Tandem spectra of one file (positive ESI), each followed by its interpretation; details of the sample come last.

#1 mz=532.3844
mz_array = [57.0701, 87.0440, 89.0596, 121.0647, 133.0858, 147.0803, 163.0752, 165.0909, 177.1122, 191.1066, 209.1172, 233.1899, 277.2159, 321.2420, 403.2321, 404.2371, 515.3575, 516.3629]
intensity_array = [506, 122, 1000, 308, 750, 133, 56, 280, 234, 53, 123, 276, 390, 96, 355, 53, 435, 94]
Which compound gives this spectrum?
Likely CC(C)(C)CC(C)(C)c1ccc(OCCOCCOCCOCCOCCOCCOCCO)cc1 (C28H50O8, [M+NH4]+). Class: Benzene and substituted derivatives. Retention 6.7 min.
Peak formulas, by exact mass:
m/z 57.0701 C4H9+
m/z 87.0440 C4H7O2+
m/z 121.0647 C8H9O+
m/z 147.0803 C10H11O+
m/z 163.0752 C10H11O2+
m/z 165.0909 C10H13O2+
m/z 191.1066 C12H15O2+
m/z 209.1172 C12H17O3+
m/z 233.1899 C16H25O+
m/z 277.2159 C18H29O2+
m/z 403.2321 C20H35O8+
m/z 515.3575 C28H51O8+ (loss of NH3)
Chance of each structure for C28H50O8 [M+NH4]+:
0.74 CC(C)(C)CC(C)(C)c1ccc(OCCOCCOCCOCCOCCOCCOCCO)cc1
0.26 none of these

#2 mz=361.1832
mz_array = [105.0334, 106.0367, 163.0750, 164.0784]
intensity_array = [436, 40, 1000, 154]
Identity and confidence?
Best ion formula, uncertain: C20H26NO5+. What was isolated is the M+1 isotope of that ion. Retention 6.7 min.

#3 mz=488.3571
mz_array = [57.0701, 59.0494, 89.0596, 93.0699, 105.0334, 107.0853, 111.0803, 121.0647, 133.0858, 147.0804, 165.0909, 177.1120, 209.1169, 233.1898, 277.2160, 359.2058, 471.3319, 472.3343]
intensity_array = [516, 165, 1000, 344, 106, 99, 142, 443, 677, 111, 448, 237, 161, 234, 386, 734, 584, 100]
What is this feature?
Likely CC(C)(C)CC(C)(C)c1ccc(OCCOCCOCCOCCOCCOCCO)cc1 (C26H46O7, [M+NH4]+). Class: Benzene and substituted derivatives. Retention 6.7 min.
Peak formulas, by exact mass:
m/z 57.0701 C4H9+
m/z 59.0494 C3H7O+
m/z 93.0699 C7H9+
m/z 105.0334 C7H5O+
m/z 107.0853 C8H11+
m/z 111.0803 C7H11O+
m/z 121.0647 C8H9O+
m/z 147.0804 C10H11O+
m/z 165.0909 C10H13O2+
m/z 209.1169 C12H17O3+
m/z 233.1898 C16H25O+
m/z 359.2058 C18H31O7+
m/z 471.3319 C26H47O7+ (loss of NH3)
Chance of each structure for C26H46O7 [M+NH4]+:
0.76 CC(C)(C)CC(C)(C)c1ccc(OCCOCCOCCOCCOCCOCCO)cc1
0.24 none of these

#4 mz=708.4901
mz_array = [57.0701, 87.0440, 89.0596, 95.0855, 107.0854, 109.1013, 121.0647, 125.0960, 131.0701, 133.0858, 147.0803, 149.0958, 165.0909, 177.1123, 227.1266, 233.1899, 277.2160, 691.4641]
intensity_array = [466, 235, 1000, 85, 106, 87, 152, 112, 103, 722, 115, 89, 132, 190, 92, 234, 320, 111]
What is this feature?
[M+NH4]+ of C36H66O12; best candidate, uncertain: Octoxynol-11, CC(C)(C)CC(C)(C)c1ccc(OCCOCCOCCOCCOCCOCCOCCOCCOCCOCCOCCO)cc1. Retention 6.7 min.
Peak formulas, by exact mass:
m/z 57.0701 C4H9+
m/z 87.0440 C4H7O2+
m/z 89.0596 C4H9O2+
m/z 95.0855 C7H11+
m/z 107.0854 C8H11+
m/z 109.1013 C8H13+
m/z 121.0647 C8H9O+
m/z 125.0960 C8H13O+
m/z 131.0701 C6H11O3+
m/z 133.0858 C6H13O3+
m/z 147.0803 C10H11O+
m/z 149.0958 C10H13O+
m/z 165.0909 C10H13O2+
m/z 177.1123 C8H17O4+
m/z 227.1266 C12H19O4+
m/z 233.1899 C16H25O+
m/z 277.2160 C18H29O2+
m/z 691.4641 C36H67O12+ (loss of NH3)
Chance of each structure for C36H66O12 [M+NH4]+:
0.63 Octoxynol-11, CC(C)(C)CC(C)(C)c1ccc(OCCOCCOCCOCCOCCOCCOCCOCCOCCOCCOCCO)cc1
0.03 CCCCCCCCc1ccc(OCCOCCOCCOCCOCCOCCOCCOCCOCCOCCOCCO)cc1
0.34 none of these

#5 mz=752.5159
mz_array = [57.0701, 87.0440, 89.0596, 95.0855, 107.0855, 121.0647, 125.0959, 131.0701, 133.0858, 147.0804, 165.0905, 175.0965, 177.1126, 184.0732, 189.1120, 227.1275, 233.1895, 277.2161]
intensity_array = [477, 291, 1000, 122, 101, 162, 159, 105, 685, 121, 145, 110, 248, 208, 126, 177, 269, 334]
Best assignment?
Likely CC(C)(C)CC(C)(C)c1ccc(OCCOCCOCCOCCOCCOCCOCCOCCOCCOCCOCCOCCO)cc1 (C38H70O13, [M+NH4]+). Class: Benzene and substituted derivatives. Retention 6.7 min.
Peak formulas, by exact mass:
m/z 57.0701 C4H9+
m/z 87.0440 C4H7O2+
m/z 89.0596 C4H9O2+
m/z 95.0855 C7H11+
m/z 107.0855 C8H11+
m/z 121.0647 C8H9O+
m/z 125.0959 C8H13O+
m/z 131.0701 C6H11O3+
m/z 133.0858 C6H13O3+
m/z 147.0804 C10H11O+
m/z 165.0905 C10H13O2+
m/z 175.0965 C8H15O4+
m/z 177.1126 C8H17O4+
m/z 184.0732 C9H12O4+•
m/z 189.1120 C9H17O4+
m/z 227.1275 C12H19O4+
m/z 233.1895 C16H25O+
m/z 277.2161 C18H29O2+
Chance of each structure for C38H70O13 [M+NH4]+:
0.71 CC(C)(C)CC(C)(C)c1ccc(OCCOCCOCCOCCOCCOCCOCCOCCOCCOCCOCCOCCO)cc1
0.04 CCCCCCCCc1ccc(OCCOCCOCCOCCOCCOCCOCCOCCOCCOCCOCCOCCO)cc1
0.25 none of these

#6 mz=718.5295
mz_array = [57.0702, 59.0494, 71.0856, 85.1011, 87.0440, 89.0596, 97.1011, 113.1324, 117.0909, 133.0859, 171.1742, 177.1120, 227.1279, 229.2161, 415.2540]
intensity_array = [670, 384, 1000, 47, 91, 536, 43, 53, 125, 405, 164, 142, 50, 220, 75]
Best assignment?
Best ion formula, uncertain: C35H76NO13+. Retention 6.7 min.
Peak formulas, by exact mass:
m/z 57.0702 C4H9+
m/z 59.0494 C3H7O+
m/z 71.0856 C5H11+
m/z 85.1011 C6H13+
m/z 87.0440 C4H7O2+
m/z 89.0596 C4H9O2+
m/z 97.1011 C7H13+
m/z 113.1324 C8H17+
m/z 117.0909 C6H13O2+
m/z 133.0859 C6H13O3+
m/z 171.1742 C11H23O+
m/z 177.1120 C8H17O4+
m/z 227.1279 C12H19O4+
m/z 229.2161 C14H29O2+
m/z 415.2540 C18H39O10+
Chance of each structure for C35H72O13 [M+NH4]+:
0.21 CCCCCCCCOCC(C)OCC(C)OCC(C)OCCOCCOCCOCCOCCOCCOCCOCCOCCO (in silico)
0.79 none of these

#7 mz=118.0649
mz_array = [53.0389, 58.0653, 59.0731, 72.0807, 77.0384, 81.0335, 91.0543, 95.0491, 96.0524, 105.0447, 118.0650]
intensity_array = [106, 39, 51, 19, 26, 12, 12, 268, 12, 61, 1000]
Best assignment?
Best ion formula, uncertain: C8H8N+. Retention 6.7 min.

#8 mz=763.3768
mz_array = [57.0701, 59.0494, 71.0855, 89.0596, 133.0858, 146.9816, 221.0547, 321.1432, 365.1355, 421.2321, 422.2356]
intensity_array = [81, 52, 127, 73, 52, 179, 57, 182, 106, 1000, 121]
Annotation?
By mass alone: 133.0858 C6H13O3+, 89.0596 C4H9O2+, 71.0855 C5H11+, 59.0494 C3H7O+, 57.0701 C4H9+. No formula scored well. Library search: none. Retention 6.8 min.

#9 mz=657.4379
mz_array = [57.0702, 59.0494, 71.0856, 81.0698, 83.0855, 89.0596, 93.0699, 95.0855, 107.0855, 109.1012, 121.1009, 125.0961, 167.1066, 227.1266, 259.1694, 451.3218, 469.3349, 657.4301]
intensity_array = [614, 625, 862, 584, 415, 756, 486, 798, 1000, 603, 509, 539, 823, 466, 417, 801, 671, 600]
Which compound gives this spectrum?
By mass alone: 167.1066 C10H15O2+, 125.0961 C8H13O+, 121.1009 C9H13+, 109.1012 C8H13+, 107.0855 C8H11+, 95.0855 C7H11+, 93.0699 C7H9+, 89.0596 C4H9O2+, 83.0855 C6H11+, 81.0698 C6H9+, 71.0856 C5H11+, 59.0494 C3H7O+, 57.0702 C4H9+. No formula scored well. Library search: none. Retention 6.6 min.

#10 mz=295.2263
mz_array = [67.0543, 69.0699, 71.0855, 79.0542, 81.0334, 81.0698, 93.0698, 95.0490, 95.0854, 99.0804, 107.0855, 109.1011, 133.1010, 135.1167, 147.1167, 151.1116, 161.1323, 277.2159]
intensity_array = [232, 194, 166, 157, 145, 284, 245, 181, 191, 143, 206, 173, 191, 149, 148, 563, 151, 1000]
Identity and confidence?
Likely formula C18H30O3 ([M+H]+, ion C18H31O3+). Class: Fatty Acyls. Retention 6.8 min.
Peak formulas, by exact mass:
m/z 67.0543 C5H7+
m/z 69.0699 C5H9+
m/z 71.0855 C5H11+
m/z 79.0542 C6H7+
m/z 81.0334 C5H5O+
m/z 81.0698 C6H9+
m/z 93.0698 C7H9+
m/z 95.0490 C6H7O+
m/z 95.0854 C7H11+
m/z 99.0804 C6H11O+
m/z 107.0855 C8H11+
m/z 109.1011 C8H13+
m/z 133.1010 C10H13+
m/z 135.1167 C10H15+
m/z 147.1167 C11H15+
m/z 151.1116 C10H15O+
m/z 161.1323 C12H17+
m/z 277.2159 C18H29O2+ (loss of H2O)

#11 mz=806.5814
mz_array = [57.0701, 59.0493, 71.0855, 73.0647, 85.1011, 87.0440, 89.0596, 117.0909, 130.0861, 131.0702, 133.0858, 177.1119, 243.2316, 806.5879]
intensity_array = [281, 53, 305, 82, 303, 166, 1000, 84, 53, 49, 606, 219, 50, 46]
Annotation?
[M+NH4]+ of C39H80O15; a weak lead is CCCCCCCCCCCOCCOCCOCCOCCOCCOCCOCCOCCOCCOCCOCCOCCOCCOCCO or something close to it. Class: Organooxygen compounds. Retention 6.8 min.
Peak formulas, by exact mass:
m/z 57.0701 C4H9+
m/z 59.0493 C3H7O+
m/z 71.0855 C5H11+
m/z 73.0647 C4H9O+
m/z 85.1011 C6H13+
m/z 87.0440 C4H7O2+
m/z 89.0596 C4H9O2+
m/z 117.0909 C6H13O2+
m/z 131.0702 C6H11O3+
m/z 133.0858 C6H13O3+
m/z 177.1119 C8H17O4+
m/z 243.2316 C15H31O2+
m/z 806.5879 C39H84NO15+ (precursor)
Chance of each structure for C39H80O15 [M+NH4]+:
0.38 CCCCCCCCCCCOCCOCCOCCOCCOCCOCCOCCOCCOCCOCCOCCOCCOCCOCCO
0.62 none of these

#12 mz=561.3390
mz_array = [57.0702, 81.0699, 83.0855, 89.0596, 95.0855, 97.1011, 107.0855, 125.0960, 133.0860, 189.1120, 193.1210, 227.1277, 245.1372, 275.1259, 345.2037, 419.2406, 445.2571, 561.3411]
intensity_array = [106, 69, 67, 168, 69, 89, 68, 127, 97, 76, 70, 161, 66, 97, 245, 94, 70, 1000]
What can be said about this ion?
Best ion formula, uncertain: C30H50NaO8+. Retention 6.7 min.
Peak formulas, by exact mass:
m/z 57.0702 C4H9+
m/z 81.0699 C6H9+
m/z 83.0855 C6H11+
m/z 95.0855 C7H11+
m/z 97.1011 C7H13+
m/z 107.0855 C8H11+
m/z 125.0960 C8H13O+
m/z 189.1120 C9H17O4+
m/z 227.1277 C12H19O4+
m/z 245.1372 C12H21O5+
m/z 275.1259 C14H20NaO4+
m/z 345.2037 C19H30NaO4+
m/z 419.2406 C22H36NaO6+
m/z 445.2571 C24H38NaO6+
m/z 561.3411 C30H50NaO8+ (precursor)

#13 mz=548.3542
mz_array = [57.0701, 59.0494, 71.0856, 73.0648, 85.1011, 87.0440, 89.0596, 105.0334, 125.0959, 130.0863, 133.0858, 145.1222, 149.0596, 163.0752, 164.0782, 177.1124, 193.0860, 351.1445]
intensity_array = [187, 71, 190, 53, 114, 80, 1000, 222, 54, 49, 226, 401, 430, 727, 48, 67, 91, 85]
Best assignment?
Best ion formula, uncertain: C24H55NO10P+. Another ion of the same compound would help confirm this. Retention 6.8 min.
Peak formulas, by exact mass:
m/z 57.0701 C4H9+
m/z 59.0494 C3H7O+
m/z 71.0856 C5H11+
m/z 73.0648 C4H9O+
m/z 85.1011 C6H13+
m/z 87.0440 C4H7O2+
m/z 89.0596 C4H9O2+
m/z 105.0334 C7H5O+
m/z 125.0959 C8H13O+
m/z 133.0858 C6H13O3+
m/z 145.1222 C8H17O2+
m/z 149.0596 C9H9O2+
m/z 163.0752 C10H11O2+
m/z 177.1124 C8H17O4+
m/z 193.0860 C11H13O3+

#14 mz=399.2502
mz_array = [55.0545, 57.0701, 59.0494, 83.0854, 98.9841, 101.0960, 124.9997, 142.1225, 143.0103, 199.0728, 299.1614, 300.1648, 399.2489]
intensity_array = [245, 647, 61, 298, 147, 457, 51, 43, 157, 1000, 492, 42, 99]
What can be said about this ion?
Likely Tri(butoxyethyl)phosphate, CCCCOCCOP(=O)(OCCOCCCC)OCCOCCCC (C18H39O7P, [M+H]+). Retention 6.7 min.
Peak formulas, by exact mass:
m/z 55.0545 C4H7+
m/z 57.0701 C4H9+
m/z 59.0494 C3H7O+
m/z 83.0854 C6H11+
m/z 98.9841 H4O4P+
m/z 101.0960 C6H13O+
m/z 124.9997 C2H6O4P+
m/z 143.0103 C2H8O5P+
m/z 199.0728 C6H16O5P+
m/z 299.1614 C12H28O6P+
m/z 399.2489 C18H40O7P+ (precursor)
Chance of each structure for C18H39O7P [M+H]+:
0.80 Tri(butoxyethyl)phosphate, CCCCOCCOP(=O)(OCCOCCCC)OCCOCCCC
0.20 none of these

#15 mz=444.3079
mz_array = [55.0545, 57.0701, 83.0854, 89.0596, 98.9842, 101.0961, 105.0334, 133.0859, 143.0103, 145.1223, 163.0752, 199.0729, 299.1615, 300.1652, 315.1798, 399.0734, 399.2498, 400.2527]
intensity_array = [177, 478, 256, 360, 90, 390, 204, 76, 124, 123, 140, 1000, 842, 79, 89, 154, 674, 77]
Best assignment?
Likely formula C20H43O7P ([M+NH4]+, ion C20H47NO7P+). Retention 6.7 min.
Peak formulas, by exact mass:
m/z 55.0545 C4H7+
m/z 57.0701 C4H9+
m/z 83.0854 C6H11+
m/z 89.0596 C4H9O2+
m/z 98.9842 H4O4P+
m/z 101.0961 C6H13O+
m/z 105.0334 C7H5O+
m/z 133.0859 C6H13O3+
m/z 143.0103 C2H8O5P+
m/z 145.1223 C8H17O2+
m/z 163.0752 C10H11O2+
m/z 199.0729 C6H16O5P+
m/z 299.1615 C12H28O6P+
m/z 399.2498 C18H40O7P+ (loss of C2H7N)

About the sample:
Source given for the study: built environment
Mass spectrometer: Q Exactive
Surface location: floor_addIfOfficeOrLab
Material: cloth surface swab
Method: C18 positive ESI Q Exactive Plus
Setting: office building
Extract: 50% ethanol
Title: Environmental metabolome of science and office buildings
